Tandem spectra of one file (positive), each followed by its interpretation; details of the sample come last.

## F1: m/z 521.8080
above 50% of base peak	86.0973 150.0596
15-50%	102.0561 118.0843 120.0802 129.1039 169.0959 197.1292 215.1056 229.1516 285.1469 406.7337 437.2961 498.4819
Fragments with one fitting formula: 86.0973 C5H12N+. Retention 3.7 min.

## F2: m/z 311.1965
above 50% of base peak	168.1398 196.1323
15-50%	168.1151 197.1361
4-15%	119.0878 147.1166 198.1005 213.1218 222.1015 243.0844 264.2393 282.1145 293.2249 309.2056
Best ion formula, uncertain: C16H27N2O4+. Retention 3.7 min.

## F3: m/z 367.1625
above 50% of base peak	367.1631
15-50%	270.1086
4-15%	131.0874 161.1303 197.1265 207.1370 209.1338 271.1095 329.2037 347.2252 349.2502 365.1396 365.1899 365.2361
Best ion formula, uncertain: C19H24N2NaO4+. A better scan would help confirm this. Retention 4.0 min.

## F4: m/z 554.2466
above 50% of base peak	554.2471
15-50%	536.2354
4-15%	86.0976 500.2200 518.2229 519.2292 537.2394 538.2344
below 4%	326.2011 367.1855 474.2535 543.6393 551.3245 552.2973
Mass differences fit H2O to 536.2354. Retention 4.0 min.

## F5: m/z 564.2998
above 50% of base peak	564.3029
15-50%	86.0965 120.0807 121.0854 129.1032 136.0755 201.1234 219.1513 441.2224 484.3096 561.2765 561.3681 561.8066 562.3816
Fragments with one fitting formula: 129.1032 C6H13N2O+, 120.0807 C8H10N+, 86.0965 C5H12N+. Retention 3.8 min.

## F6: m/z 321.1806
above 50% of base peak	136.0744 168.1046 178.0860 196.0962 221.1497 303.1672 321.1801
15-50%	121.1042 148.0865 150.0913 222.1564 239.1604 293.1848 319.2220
Best ion formula, uncertain: C17H25N2O4+. Retention 3.9 min.

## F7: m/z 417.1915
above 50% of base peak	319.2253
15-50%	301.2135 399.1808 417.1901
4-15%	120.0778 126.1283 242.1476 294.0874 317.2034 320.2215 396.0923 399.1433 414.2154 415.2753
Mass differences fit H2O to 399.1808. Fragments with one fitting formula: 126.1283 C8H16N+. Retention 4.1 min.

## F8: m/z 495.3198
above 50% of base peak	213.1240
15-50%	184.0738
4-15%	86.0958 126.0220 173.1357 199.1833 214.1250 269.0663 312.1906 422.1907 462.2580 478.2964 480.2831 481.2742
Tentative formulas, best first: C23H48N2O7P+ (score 0.53, explains 50%). Top candidate: [M+H]+ of C23H47N2O7P. Under C23H48N2O7P+: main product ions: 478.2964 C23H45NO7P+, 213.1240 C10H17N2O3+, 184.0738 C5H15NO4P+, 86.0958 C5H12N+. Retention 4.1 min.

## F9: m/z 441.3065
above 50% of base peak	215.1389 [C10H19N2O3+]
15-50%	439.1779 441.3048 [precursor]
4-15%	86.0977 87.0986 121.0843 159.0764 [C6H11N2O3+] 199.1803 [C11H23N2O+] 223.1541 [C10H23O5+] 371.2603 402.1414 424.2254 439.2274 439.3105
Best ion formula, uncertain: C22H41N4O5+. Estimated probability 0.53. Retention 4.0 min.

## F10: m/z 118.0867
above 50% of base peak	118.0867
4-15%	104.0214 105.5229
Best ion formula, uncertain: C5H12NO2+. A better scan would help confirm this. Retention 3.9 min.

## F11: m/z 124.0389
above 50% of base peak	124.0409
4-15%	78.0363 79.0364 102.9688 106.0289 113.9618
Best ion formula, uncertain: C6H6NO2+. Retention 3.9 min.

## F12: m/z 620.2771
above 50% of base peak	217.1350 [C13H17N2O+] 620.2736 [precursor]
15-50%	167.0810 [C8H11N2O2+] 185.0930 [C8H13N2O3+] 215.1400 [C10H19N2O3+] 233.0969 245.1295 [C14H17N2O2+] 261.0897 360.1960 617.6890
4-15%	175.1212 201.0900 [C11H11N3O+•] 263.1339 [C13H19N4S+] 602.2587
Ion C29H42N5O8S+, likely [M+H]+ of C29H41N5O8S; structure open. Class: Polypeptides. A better scan would help confirm this. Estimated probability 0.84. Retention 3.8 min.
Possible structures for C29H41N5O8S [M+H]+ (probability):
- CSCCC(NC(=O)C(N)CCC(=O)O)C(=O)N1CCCC1C(=O)NC(Cc1ccccc1)C(=O)N1CCCC1C(=O)O (in silico): 0.19
- not listed: 0.81

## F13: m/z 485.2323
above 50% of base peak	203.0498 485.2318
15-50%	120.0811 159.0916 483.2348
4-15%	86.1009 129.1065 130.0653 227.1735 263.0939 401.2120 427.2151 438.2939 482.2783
Fragments with one fitting formula: 159.0916 C10H11N2+, 130.0653 C9H8N+, 120.0811 C8H10N+. Tentative formulas, best first: C23H37N2O7S+ (score 0.31, explains 63%). Retention 3.8 min.

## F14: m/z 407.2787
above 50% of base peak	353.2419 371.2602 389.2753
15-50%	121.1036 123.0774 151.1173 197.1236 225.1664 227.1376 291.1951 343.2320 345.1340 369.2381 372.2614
Ion formula C24H39O5+; adduct and structure open. Much of the strong signal is not assigned to this ion. Retention 3.9 min.

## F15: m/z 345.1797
above 50% of base peak	202.1226 [C13H16NO+] 230.1173 [C14H16NO2+]
15-50%	231.1322 343.1215
4-15%	84.0808 [C5H10N+] 167.0869 [C13H11+] 203.1264 227.1069 [C15H15O2+] 245.1570 275.2104 288.1979 290.1941 309.0951 345.1771
Ion C19H25N2O4+, likely [M+H]+ of C19H24N2O4; structure open. A better scan would help confirm this. Estimated probability 0.86. Retention 3.9 min.

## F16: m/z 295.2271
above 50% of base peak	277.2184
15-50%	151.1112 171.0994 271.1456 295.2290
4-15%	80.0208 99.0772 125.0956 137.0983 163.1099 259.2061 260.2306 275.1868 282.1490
Ion formula C18H31O3+; adduct and structure open. Retention 4.2 min.

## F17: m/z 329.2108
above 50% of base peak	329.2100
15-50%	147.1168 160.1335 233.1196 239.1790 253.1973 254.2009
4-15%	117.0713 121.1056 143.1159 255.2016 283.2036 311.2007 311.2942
Ion formula C21H29O3+; adduct and structure open. Retention 3.7 min.

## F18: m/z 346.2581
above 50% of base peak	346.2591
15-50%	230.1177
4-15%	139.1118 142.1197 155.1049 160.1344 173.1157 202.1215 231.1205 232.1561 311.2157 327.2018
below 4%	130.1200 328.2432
Best ion formula, uncertain: C18H36NO5+. A better scan would help confirm this. Retention 4.0 min.

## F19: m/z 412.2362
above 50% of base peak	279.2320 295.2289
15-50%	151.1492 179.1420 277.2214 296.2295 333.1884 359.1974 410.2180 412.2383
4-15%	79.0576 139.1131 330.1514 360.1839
Fragments with one fitting formula: 151.1492 C11H19+. Retention 4.2 min.

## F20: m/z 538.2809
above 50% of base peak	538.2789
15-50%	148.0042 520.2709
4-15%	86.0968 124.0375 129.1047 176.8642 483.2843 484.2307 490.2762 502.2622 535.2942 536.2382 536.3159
Mass differences fit H2O to 520.2709, 2 H2O to 502.2622. Fragments with one fitting formula: 86.0968 C5H12N+. Retention 4.1 min.

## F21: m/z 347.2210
above 50% of base peak	329.2108 [C21H29O3+]
15-50%	145.1021 [C11H13+] 147.1165 [C11H15+] 253.1933 254.2029 [C19H26+•] 271.2058 [C19H27O+] 330.2157 347.2220 [precursor]
4-15%	131.0848 159.1184 238.1690 265.1924 272.2112 331.2211
Ion formula C21H31O4+; adduct and structure open. A better scan would help confirm this. Estimated probability 0.96. Retention 3.8 min.
Possible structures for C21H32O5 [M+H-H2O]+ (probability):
- Tetrahydrocortisone, CC12CCC(O)CC1CCC1C2C(=O)CC2(C)C1CCC2(O)C(=O)CO: 0.23
- not listed: 0.77

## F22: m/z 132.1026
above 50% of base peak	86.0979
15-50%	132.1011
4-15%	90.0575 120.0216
Best ion formula, uncertain: C6H14NO2+. A better scan would help confirm this. Retention 4.0 min.

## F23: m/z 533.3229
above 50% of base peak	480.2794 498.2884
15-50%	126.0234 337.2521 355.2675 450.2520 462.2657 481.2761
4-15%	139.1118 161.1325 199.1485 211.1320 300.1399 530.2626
Best ion formula, uncertain: C29H45N2O7+. Retention 4.1 min.

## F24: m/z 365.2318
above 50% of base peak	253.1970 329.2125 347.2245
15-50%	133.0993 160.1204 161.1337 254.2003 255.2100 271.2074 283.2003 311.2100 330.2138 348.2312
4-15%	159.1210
Ion formula C21H33O5+; adduct and structure open. Retention 3.8 min.

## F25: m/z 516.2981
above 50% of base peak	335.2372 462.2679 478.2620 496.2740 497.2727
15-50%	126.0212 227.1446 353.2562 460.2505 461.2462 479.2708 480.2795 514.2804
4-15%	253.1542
Ion formula C26H46NO7S+; adduct and structure open. A better scan would help confirm this. Retention 4.2 min.

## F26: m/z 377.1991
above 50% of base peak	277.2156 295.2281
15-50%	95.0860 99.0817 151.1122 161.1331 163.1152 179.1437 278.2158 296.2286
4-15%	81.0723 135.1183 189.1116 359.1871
Fragments with one fitting formula: 161.1331 C12H17+, 151.1122 C10H15O+, 95.0860 C7H11+. Retention 4.0 min.

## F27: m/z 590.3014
above 50% of base peak	343.1658
15-50%	213.1244 [C10H17N2O3+] 344.1703 590.3005 [precursor]
4-15%	86.0975 [C5H12N+] 110.0731 129.1030 [C6H13N2O+] 136.0772 187.0692 345.1744 467.2390 [C27H35N2O3S+] 587.3601 588.1470 588.3210
Best ion formula, uncertain: C29H44N5O6S+. A better scan would help confirm this. Estimated probability 0.65. Retention 4.0 min.

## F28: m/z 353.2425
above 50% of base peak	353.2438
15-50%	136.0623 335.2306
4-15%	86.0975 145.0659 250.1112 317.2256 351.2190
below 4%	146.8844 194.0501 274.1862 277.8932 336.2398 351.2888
Best ion formula, uncertain: C19H33N2O4+. A better scan would help confirm this. Retention 3.7 min.

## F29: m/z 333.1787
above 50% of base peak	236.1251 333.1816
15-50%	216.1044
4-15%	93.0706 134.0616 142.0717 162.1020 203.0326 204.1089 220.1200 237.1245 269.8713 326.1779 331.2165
Fragments with one fitting formula: 93.0706 C7H9+. Retention 3.7 min.

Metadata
Species: Mus musculus
MS platform: maXis
Run details: strain: C57Bl/6; antibiotics: none; treatment: high-fat diet; method: reverse phase C18, ESI positive, maXis Impact HD; extract: ethanol-water (9:1); material: feces; genotype: wild type; time: 11 months; health: NASH, obesity, HCC
Study: Steatohepatitis progresses to cancer via immunosuppression of HCC directed CD8+ T cells
